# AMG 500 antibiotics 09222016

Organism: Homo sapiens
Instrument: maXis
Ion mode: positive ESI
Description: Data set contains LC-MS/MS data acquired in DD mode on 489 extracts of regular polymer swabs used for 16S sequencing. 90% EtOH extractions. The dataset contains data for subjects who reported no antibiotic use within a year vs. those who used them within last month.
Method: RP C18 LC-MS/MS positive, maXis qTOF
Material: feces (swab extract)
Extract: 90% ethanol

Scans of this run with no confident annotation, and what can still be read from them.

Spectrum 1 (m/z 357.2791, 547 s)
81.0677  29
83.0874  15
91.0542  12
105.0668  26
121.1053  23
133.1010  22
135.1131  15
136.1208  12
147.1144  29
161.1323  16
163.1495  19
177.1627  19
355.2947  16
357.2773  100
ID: Ion formula C24H37O2+; adduct and structure open. Much of the strong signal is not assigned to this ion.

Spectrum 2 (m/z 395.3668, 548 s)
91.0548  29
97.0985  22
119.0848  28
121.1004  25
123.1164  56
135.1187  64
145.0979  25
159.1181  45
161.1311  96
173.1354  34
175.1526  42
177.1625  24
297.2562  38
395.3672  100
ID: Ion formula C29H47+; adduct and structure open.

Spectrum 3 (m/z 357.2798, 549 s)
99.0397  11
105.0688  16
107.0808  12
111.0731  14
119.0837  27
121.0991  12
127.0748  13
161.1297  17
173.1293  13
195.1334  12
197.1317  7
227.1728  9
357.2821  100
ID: Low-mass fragments fit 127.0748 C7H11O2+, 107.0808 C3H11N2O2+, 105.0688 C8H9+.

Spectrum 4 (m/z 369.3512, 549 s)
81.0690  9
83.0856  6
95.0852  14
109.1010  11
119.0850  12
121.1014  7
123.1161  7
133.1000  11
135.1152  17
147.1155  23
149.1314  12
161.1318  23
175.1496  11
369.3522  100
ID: Tentatively 5-beta-cholestan-3-beta,6-beta-diol, CC(C)CCCC(C)C1CCC2C3CC(O)C4CC(O)CCC4(C)C3CCC12C or a related isomer (C27H48O2, [M+H-2H2O]+). Estimated probability 0.61.
Possible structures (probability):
  Cholestan-3-One, CC(C)CCCC(C)C1CCC2C3CCC4CC(=O)CCC4(C)C3CCC12C as [M+H-H2O]+, p=14%
  5-beta-cholestan-3-beta,6-beta-diol, CC(C)CCCC(C)C1CCC2C3CC(O)C4CC(O)CCC4(C)C3CCC12C as [M+H-2H2O]+, p=5%
  CC(C)CCCC(C)C1CCC2C3CCC4CC(O)CC(O)C4(C)C3CCC12C as [M+H-2H2O]+, p=5%
  5alpha-Hydroxycholesterol, CC(C)CCCC(C)C1CCC2C3CCC4(O)CC(O)CCC4(C)C3CCC12C as [M+H-2H2O]+, p=3%
  5beta-cholestane-3alpha,7alpha-diol, CC(C)CCCC(C)C1CCC2C3C(O)CC4CC(O)CCC4(C)C3CCC12C as [M+H-2H2O]+, p=3%
  not listed, p=70%
Annotated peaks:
  m/z 81.0690 C6H9+
  m/z 83.0856 C6H11+
  m/z 95.0852 C7H11+
  m/z 109.1010 C8H13+
  m/z 119.0850 C9H11+
  m/z 121.1014 C9H13+
  m/z 123.1161 C9H15+
  m/z 133.1000 C10H13+
  m/z 147.1155 C11H15+
  m/z 149.1314 C11H17+
  m/z 161.1318 C12H17+
  m/z 369.3522 precursor

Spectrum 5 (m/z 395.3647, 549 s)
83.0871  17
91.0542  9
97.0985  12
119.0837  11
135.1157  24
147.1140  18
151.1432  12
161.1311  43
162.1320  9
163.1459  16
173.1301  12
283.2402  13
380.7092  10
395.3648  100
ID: Low-mass fragments fit 135.1157 C10H15+, 91.0542 C7H7+. Commonly read as 91.0542 (benzyl or tropylium), though other structures fit.

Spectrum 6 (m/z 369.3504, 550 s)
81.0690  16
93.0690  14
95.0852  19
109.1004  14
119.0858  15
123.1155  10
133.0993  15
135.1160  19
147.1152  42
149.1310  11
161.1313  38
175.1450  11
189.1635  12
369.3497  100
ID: Ion formula C27H45+; adduct and structure open. A better scan would help confirm this. Estimated probability 0.98.
Annotated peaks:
  m/z 81.0690 C6H9+
  m/z 93.0690 C7H9+
  m/z 95.0852 C7H11+
  m/z 109.1004 C8H13+
  m/z 119.0858 C9H11+
  m/z 123.1155 C9H15+
  m/z 135.1160 C10H15+
  m/z 161.1313 C12H17+
  m/z 189.1635 C14H21+
  m/z 369.3497 precursor

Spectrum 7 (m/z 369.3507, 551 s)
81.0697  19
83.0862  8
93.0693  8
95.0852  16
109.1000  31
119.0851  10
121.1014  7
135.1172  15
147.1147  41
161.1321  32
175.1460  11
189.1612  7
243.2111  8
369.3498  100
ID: Ion formula C27H45+; adduct and structure open. Likely class: Steroids and steroid derivatives. Estimated probability 1.00.
Possible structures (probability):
  Cholestan-3-One, CC(C)CCCC(C)C1CCC2C3CCC4CC(=O)CCC4(C)C3CCC12C as [M+H-H2O]+, p=18%
  5-beta-cholestan-3-beta,6-beta-diol, CC(C)CCCC(C)C1CCC2C3CC(O)C4CC(O)CCC4(C)C3CCC12C as [M+H-2H2O]+, p=7%
  5beta-cholestane-3alpha,7alpha-diol, CC(C)CCCC(C)C1CCC2C3C(O)CC4CC(O)CCC4(C)C3CCC12C as [M+H-2H2O]+, p=6%
  5alpha-Hydroxycholesterol, CC(C)CCCC(C)C1CCC2C3CCC4(O)CC(O)CCC4(C)C3CCC12C as [M+H-2H2O]+, p=6%
  CC(C)CCCC(C)C1CCC2C3CCC4CC(O)CC(O)C4(C)C3CCC12C as [M+H-2H2O]+, p=5%
  not listed, p=58%
Annotated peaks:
  m/z 81.0697 C6H9+
  m/z 83.0862 C6H11+
  m/z 93.0693 C7H9+
  m/z 95.0852 C7H11+
  m/z 109.1000 C8H13+
  m/z 119.0851 C9H11+
  m/z 121.1014 C9H13+
  m/z 135.1172 C10H15+
  m/z 161.1321 C12H17+
  m/z 369.3498 precursor

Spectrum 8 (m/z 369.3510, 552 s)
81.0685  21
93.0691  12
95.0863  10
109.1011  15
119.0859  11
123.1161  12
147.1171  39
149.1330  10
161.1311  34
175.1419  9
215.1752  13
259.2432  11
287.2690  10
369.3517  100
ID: Ion formula C27H45+; adduct and structure open.
